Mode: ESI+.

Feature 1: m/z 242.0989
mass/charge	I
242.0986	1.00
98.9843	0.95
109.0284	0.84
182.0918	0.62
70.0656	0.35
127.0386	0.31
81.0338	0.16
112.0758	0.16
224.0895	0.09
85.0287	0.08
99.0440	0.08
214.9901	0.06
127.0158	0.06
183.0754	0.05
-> Likely pantothenic acid, CC(C)(CO)C(O)C(=O)NCCC(=O)O (C9H17NO5, [M+Na]+). This ion alone may not settle the call. Observed at 2.4 min.
Peak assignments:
  m/z 242.0986 precursor
  m/z 224.0895 C9H15NNaO4+ loss of H2O
  m/z 127.0386 C6H7O3+ loss of C3H10NNaO2
  m/z 112.0758 C6H10NO+ loss of C3H7NaO4
  m/z 109.0284 C6H5O2+ loss of C3H12NNaO3
  m/z 99.0440 C5H7O2+ loss of C4H10NNaO3
  m/z 85.0287 C4H5O2+ loss of C5H12NNaO3
  m/z 81.0338 C5H5O+ loss of C4H12NNaO4
  m/z 70.0656 C4H8N+ loss of C5H9NaO5

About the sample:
Listed for the study as a whole: Bacteria, Fungi
Acquired on: Q Exactive Plus
Sample: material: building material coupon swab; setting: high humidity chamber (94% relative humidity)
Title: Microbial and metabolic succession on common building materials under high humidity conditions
Keywords: metabolomics, built environment
Accession: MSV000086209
